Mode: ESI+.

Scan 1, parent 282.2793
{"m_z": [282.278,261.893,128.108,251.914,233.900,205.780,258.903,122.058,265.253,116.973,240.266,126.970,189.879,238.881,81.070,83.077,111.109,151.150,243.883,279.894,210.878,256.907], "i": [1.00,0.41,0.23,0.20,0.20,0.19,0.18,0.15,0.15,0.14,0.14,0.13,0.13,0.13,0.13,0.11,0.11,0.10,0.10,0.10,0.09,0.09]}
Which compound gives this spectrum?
Best ion formula, uncertain: C18H36NO+. Some main peaks are unassigned, so the spectrum may be mixed. Retention 701 s.

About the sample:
Species: Citrus sinensis
Mass spectrometer: maXis 4G
Preparation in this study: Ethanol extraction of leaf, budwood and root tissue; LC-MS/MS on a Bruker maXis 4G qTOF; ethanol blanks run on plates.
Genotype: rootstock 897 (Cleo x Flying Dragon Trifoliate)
Health: Survivor
Strain: Ruby Red scion
Setting: orchard grove
Extract: ethanol
Disease rating: 1
Material: Roots
Data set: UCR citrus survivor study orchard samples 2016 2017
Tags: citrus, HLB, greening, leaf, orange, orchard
